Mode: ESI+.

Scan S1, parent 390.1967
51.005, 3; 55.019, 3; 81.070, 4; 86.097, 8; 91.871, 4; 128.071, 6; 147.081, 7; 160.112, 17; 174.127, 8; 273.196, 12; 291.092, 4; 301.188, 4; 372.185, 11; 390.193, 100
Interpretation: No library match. No confident formula. Precursor loses H2O to 372.185. Small ions: 174.127 C12H16N+, 160.112 C11H14N+, 128.071 C6H10NO2+, 86.097 C5H12N+, 81.070 C6H9+. Commonly read as 86.097 (leucine or isoleucine immonium), though other structures fit. tR 4.0 min.

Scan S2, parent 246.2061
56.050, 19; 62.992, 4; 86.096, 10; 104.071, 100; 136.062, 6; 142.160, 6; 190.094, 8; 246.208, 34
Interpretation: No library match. Tentative formulas, best first: C13H28NO3+ (64% of fragment height). If right, neutral C13H27NO3, [M+H]+. Under C13H28NO3+: main product ions: 104.071 C4H10NO2+, 56.050 C3H6N+. tR 4.0 min.

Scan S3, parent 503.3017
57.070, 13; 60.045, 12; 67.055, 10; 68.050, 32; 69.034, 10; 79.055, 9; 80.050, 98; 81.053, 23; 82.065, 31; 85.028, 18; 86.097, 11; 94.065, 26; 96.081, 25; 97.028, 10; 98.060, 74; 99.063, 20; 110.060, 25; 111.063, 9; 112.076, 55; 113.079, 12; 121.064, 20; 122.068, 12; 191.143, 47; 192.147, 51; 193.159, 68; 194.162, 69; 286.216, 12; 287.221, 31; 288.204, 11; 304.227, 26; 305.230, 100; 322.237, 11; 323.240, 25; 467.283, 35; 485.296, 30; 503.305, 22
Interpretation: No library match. No confident formula. Small ions: 112.076 C6H10NO+, 110.060 C6H8NO+, 98.060 C5H8NO+, 96.081 C6H10N+, 94.065 C6H8N+, 82.065 C5H8N+, 80.050 C5H6N+, 68.050 C4H6N+. tR 4.1 min.

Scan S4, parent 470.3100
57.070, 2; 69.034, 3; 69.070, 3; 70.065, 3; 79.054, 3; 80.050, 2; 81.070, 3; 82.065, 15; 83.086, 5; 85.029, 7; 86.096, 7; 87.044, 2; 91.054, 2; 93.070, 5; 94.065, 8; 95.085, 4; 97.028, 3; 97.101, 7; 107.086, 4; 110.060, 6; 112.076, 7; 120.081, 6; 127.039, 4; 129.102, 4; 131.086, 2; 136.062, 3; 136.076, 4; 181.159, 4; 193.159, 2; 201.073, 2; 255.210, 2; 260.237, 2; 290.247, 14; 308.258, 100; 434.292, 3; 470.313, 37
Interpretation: Ion formula probably C25H44NO7+. tR 4.1 min.

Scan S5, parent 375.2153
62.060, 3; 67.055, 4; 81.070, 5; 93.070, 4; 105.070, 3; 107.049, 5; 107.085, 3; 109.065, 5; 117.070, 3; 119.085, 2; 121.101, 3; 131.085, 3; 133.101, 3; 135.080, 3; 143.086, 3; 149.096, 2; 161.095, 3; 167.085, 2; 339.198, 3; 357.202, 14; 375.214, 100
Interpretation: Ion formula probably C22H31O5+. This ion alone may not settle the call. tR 4.2 min.

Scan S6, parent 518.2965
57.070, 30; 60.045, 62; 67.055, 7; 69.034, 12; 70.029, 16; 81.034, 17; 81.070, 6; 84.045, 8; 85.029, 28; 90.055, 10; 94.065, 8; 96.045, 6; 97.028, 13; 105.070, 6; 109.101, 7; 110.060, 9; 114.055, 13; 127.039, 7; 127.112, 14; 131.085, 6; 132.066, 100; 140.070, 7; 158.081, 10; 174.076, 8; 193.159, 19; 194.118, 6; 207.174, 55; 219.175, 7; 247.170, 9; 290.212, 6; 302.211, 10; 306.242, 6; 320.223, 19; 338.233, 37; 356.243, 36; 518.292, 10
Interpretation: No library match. No confident formula. Precursor loses C6H10O5 to 356.243, C6H12O6 to 338.233. Small ions: 132.066 C5H10NO3+, 127.112 C8H15O+, 114.055 C5H8NO2+, 97.028 C5H5O2+, 85.029 C4H5O2+, 81.034 C5H5O+, 70.029 C3H4NO+, 69.034 C4H5O+. tR 4.3 min.

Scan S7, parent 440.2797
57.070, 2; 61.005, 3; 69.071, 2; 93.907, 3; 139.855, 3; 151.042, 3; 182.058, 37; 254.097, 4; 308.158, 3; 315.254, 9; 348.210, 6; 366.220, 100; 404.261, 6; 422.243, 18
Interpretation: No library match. Tentative formulas, best first: C27H38NO4+ (54% of fragment height). If right, neutral C27H37NO4, [M+H]+. tR 4.6 min.

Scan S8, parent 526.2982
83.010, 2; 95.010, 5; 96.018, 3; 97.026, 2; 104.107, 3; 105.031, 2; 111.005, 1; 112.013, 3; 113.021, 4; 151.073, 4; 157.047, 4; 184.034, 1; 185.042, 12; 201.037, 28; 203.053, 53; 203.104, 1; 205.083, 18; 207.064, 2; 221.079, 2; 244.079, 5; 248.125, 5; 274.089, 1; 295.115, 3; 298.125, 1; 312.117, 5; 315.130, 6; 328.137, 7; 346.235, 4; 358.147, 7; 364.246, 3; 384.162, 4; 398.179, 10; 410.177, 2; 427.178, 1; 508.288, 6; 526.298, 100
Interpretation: Ion formula probably C25H45NNaO9+. tR 4.8 min.

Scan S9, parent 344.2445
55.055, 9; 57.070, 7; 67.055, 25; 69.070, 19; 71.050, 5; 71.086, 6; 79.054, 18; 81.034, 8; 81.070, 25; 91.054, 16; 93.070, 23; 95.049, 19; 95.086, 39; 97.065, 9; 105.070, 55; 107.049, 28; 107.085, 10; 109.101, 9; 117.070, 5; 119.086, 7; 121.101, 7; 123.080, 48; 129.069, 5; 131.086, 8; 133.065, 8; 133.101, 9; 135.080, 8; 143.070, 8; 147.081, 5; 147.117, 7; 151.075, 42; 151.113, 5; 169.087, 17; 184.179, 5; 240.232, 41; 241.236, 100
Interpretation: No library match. No confident formula. Small ions: 123.080 C8H11O+, 107.049 C7H7O+, 105.070 C8H9+, 95.086 C7H11+, 93.070 C7H9+, 81.070 C6H9+, 69.070 C5H9+, 67.055 C5H7+. tR 4.9 min.

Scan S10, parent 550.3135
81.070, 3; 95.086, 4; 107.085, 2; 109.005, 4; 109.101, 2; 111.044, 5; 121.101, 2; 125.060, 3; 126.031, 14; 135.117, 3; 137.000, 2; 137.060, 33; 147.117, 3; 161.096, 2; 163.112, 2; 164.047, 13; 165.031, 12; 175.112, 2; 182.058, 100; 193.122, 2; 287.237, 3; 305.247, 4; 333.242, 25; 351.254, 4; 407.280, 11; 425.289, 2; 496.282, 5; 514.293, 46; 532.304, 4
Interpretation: Ion formula probably C26H49NO9P+. This spectrum alone may not be enough to confirm it. tR 5.0 min.

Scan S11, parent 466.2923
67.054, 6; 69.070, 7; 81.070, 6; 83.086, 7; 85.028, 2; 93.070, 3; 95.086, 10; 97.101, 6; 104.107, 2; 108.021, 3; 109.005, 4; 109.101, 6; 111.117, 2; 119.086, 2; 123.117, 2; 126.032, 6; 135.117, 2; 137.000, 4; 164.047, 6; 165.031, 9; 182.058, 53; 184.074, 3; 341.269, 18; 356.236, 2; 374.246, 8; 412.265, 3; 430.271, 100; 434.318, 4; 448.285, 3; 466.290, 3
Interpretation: Tentatively the lipid LPC 14:1 (C22H44NO7P, [M+H]+). A better scan would help confirm this. tR 5.3 min.

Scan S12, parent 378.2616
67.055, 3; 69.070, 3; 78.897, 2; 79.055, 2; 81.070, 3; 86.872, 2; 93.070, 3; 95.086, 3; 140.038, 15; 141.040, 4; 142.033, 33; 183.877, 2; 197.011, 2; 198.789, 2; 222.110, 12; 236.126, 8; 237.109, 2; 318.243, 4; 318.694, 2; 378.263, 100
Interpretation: Ion formula probably C20H37NNaO4+. This ion alone may not settle the call. tR 5.4 min.

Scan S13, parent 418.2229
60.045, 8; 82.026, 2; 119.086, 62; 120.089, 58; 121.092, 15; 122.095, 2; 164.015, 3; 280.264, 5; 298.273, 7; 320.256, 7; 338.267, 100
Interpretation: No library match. No confident formula. Precursor loses SO3 to 338.267. Small ions: 119.086 C9H11+, 60.045 C2H6NO+. tR 5.6 min.

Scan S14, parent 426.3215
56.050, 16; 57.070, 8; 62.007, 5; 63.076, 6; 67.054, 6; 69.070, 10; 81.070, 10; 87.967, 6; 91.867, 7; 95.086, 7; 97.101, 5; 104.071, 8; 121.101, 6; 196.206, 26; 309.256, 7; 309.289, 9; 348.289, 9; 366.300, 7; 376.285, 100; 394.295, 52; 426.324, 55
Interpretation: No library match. Tentative formulas, best first: C24H44NO5+ (72% of fragment height). Precursor loses CH4O to 394.295. Small ions: 121.101 C9H13+, 104.071 C4H10NO2+, 97.101 C7H13+, 95.086 C7H11+, 81.070 C6H9+, 69.070 C5H9+, 67.054 C5H7+, 57.070 C4H9+. tR 5.7 min.

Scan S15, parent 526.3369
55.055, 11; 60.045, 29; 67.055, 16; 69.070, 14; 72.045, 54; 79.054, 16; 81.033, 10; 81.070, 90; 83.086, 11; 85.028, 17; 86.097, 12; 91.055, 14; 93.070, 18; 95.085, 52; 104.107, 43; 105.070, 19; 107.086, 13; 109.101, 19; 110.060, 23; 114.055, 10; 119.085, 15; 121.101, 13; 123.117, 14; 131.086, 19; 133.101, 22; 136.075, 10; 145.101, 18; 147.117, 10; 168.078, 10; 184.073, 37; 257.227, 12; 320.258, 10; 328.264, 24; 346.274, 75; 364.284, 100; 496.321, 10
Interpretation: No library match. Tentative formulas, best first: C28H48NO8+ (96% of fragment height). Under C28H48NO8+: main product ions: 364.284 C22H38NO3+, 346.274 C22H36NO2+, 81.070 C6H9+. Precursor loses C6H10O5 to 364.284, C6H12O6 to 346.274. tR 5.7 min.

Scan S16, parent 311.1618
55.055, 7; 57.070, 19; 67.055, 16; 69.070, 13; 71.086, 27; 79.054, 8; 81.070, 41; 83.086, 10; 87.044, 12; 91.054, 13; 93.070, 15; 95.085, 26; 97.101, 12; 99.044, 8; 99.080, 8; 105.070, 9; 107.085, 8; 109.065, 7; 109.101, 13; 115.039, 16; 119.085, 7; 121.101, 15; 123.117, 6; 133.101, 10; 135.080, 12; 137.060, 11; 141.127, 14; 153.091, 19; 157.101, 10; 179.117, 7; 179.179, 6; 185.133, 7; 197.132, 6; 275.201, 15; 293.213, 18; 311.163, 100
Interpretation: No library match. Tentative formulas, best first: C13H28O6P+ (84% of fragment height); C18H24NaO3+ (84% of fragment height). If right, neutral C13H27O6P, [M+H]+. Small ions: 153.091 C9H13O2+, 121.101 C9H13+, 115.039 C5H7O3+, 95.085 C7H11+, 93.070 C7H9+, 81.070 C6H9+, 71.086 C5H11+, 67.055 C5H7+. tR 5.8 min.

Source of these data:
Source given for the study: environmental samples
Mass spectrometer: Q Exactive
Method: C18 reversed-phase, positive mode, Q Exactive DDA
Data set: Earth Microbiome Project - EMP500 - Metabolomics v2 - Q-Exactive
